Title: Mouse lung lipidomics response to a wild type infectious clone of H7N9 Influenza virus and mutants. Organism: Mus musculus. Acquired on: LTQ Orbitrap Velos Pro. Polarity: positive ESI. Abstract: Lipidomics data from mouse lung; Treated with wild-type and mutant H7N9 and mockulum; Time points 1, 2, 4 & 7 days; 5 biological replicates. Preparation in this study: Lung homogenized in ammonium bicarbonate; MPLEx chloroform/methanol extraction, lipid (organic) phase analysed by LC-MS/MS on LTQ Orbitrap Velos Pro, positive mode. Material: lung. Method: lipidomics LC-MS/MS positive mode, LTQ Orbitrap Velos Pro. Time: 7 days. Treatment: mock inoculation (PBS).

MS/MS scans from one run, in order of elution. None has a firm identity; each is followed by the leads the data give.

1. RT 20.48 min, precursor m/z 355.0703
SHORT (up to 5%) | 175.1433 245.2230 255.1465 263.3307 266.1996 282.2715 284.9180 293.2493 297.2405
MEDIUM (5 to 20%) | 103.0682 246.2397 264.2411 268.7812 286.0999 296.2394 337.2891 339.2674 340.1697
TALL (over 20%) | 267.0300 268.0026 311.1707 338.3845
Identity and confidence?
Likely siloxane background ion. This scan alone may not settle the call. Estimated probability 0.83.

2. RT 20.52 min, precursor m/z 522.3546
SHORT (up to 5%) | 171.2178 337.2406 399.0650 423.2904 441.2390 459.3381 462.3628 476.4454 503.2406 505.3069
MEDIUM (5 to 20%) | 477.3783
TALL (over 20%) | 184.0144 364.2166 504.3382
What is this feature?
Ion formula C26H53NO7P+; adduct and structure open. This scan alone may not settle the call.

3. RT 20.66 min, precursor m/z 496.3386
SHORT (up to 5%) | 433.4188 438.3886 487.9353
MEDIUM (5 to 20%) | 104.0327 451.2740 479.3430
TALL (over 20%) | 183.9991 478.3284 [C24H49NO6P+]
Annotation?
Tentative composition C24H51NO7P+. Estimated probability 0.72.

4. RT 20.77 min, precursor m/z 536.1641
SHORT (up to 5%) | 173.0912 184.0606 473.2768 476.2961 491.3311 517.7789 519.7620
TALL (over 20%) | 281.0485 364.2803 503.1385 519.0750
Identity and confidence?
Likely siloxane background ion. This scan alone may not settle the call. Estimated probability 0.93.

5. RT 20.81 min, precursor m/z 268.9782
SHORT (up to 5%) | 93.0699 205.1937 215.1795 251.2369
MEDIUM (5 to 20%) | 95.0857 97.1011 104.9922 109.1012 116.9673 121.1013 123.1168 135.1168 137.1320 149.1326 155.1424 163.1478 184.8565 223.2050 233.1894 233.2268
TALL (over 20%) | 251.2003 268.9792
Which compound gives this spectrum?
No formula scored well. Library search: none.

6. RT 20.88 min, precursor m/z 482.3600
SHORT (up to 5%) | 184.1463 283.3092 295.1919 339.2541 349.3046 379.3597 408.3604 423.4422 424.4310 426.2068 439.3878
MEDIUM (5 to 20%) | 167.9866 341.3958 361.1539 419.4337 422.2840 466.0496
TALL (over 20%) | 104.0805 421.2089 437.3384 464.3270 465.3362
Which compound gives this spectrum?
Ion formula C24H53NO6P+; adduct and structure open. This scan alone may not settle the call. Some main peaks are unassigned, so the spectrum may be mixed.

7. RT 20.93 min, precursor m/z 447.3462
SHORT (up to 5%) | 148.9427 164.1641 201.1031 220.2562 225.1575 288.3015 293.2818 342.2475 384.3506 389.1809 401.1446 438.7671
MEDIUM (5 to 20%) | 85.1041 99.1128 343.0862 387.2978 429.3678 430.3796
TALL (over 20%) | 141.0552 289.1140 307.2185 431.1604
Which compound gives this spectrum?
Tentative composition C28H47O4+. Some main peaks are unassigned, so the spectrum may be mixed.

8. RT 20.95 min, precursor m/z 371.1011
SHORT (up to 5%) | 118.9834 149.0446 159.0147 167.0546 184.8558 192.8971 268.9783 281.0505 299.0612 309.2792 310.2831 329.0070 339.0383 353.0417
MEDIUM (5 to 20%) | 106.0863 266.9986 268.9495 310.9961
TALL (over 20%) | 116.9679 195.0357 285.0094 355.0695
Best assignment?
Likely siloxane background ion. Estimated probability 0.95.

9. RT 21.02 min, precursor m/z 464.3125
SHORT (up to 5%) | 113.0273 172.9550 292.2747 311.1737 386.9674 390.2987 419.2523 421.2291
MEDIUM (5 to 20%) | 447.1786
TALL (over 20%) | 310.2902 446.3028 [C23H45NO5P+]
What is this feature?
Lipid LPE O-18:2 (C23H46NO6P, [M+H]+); chains and positions are not fixed. This scan alone may not settle the call. Estimated probability 0.91.

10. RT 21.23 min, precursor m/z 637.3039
SHORT (up to 5%) | 147.1168 239.0465 295.1094
MEDIUM (5 to 20%) | 337.0234 [C11H15O8P2+] 393.0863 [C15H23O8P2+] 469.1170 [C21H27O8P2+] 637.3048 [C33H51O8P2+ precursor]
TALL (over 20%) | 525.1792 [C25H35O8P2+] 581.2421 [C29H43O8P2+]
Identity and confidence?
[M+H]+ of C33H50O8P2; best candidate, uncertain: CC(C)(C)c1ccc(OP2(=O)OCC3(CO2)COP(=O)(Oc2ccc(C(C)(C)C)cc2C(C)(C)C)OC3)c(C(C)(C)C)c1. This scan alone may not settle the call. Estimated probability 0.60.
Chance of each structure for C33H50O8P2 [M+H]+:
  CC(C)(C)c1ccc(OP2(=O)OCC3(CO2)COP(=O)(Oc2ccc(C(C)(C)C)cc2C(C)(C)C)OC3)c(C(C)(C)C)c1 0.60
  something else 0.40

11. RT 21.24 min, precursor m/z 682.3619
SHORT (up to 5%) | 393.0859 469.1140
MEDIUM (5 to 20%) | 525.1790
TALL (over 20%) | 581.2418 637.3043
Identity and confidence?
Neutral losses: C2H7N to 637.3043. Formula candidates: C31H56NO15+ (95% of fragment height); C35H56NO10S+ (100% of fragment height). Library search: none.

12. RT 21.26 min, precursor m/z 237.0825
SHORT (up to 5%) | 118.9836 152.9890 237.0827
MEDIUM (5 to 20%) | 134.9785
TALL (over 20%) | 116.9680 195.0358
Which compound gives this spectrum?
Reads as calcium adduct ion (CaC8H21O3S+). Estimated probability 0.93.

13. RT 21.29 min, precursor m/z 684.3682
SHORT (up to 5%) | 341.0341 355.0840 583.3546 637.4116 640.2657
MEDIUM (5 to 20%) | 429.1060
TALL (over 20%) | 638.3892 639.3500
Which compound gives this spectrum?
Likely siloxane background ion. This scan alone may not settle the call. Estimated probability 0.93.

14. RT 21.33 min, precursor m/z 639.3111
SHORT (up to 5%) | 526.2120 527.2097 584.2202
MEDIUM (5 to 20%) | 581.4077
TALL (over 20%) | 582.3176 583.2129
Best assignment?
Tentative composition C33H51O8P2+. What was isolated is the M+2 isotope of that ion.

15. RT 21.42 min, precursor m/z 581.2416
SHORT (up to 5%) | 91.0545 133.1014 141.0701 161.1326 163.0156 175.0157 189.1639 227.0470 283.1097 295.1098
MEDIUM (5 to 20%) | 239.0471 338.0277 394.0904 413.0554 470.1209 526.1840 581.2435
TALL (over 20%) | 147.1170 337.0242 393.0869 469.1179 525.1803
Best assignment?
Neutral losses: C4H8 to 525.1803. Small ions: 147.1170 C11H15+. No formula scored well. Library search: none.

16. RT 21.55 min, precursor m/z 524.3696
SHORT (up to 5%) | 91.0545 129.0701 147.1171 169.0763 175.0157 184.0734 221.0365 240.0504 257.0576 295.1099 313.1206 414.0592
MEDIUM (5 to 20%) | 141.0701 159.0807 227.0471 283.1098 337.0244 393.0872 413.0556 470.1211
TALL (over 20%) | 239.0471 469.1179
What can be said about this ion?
Ion formula C26H55NO7P+; adduct and structure open. Some main peaks are unassigned, so the spectrum may be mixed.

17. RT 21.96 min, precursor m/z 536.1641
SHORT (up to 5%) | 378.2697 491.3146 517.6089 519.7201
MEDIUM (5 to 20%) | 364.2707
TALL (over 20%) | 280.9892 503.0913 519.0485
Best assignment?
Likely siloxane background ion. This scan alone may not settle the call. Estimated probability 0.93.

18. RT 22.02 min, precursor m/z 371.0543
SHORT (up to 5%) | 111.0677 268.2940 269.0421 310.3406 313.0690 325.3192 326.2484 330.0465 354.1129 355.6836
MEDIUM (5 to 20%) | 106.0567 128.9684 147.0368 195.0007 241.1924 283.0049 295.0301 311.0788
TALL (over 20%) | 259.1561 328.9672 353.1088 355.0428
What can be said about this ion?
Likely metal adduct ion. This scan alone may not settle the call. Estimated probability 0.70.

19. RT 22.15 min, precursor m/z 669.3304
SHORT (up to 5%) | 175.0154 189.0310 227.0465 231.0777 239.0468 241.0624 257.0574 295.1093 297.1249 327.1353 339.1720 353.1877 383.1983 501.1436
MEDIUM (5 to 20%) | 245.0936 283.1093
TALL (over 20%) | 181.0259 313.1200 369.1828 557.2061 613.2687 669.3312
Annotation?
Neutral losses: C4H8 to 613.2687. Formula candidates: C41H46N2NaO5+ (100% of fragment height). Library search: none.

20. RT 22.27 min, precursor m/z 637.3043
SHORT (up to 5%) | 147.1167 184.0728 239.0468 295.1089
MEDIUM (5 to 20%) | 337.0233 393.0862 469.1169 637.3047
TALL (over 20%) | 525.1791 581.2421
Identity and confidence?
Neutral losses: C4H8 to 581.2421. Formula candidates: C27H50NaO15+ (100% of fragment height). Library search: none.

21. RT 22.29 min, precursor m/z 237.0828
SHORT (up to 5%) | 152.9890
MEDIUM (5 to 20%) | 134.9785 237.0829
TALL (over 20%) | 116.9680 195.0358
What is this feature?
Reads as calcium adduct ion (CaC8H21O3S+). Estimated probability 0.93.

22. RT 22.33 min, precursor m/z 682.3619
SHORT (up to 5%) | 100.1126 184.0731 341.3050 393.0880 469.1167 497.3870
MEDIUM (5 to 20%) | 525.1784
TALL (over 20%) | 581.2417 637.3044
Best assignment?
Neutral losses: C2H7N to 637.3044. Formula candidates: C35H56NO10S+ (100% of fragment height). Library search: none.
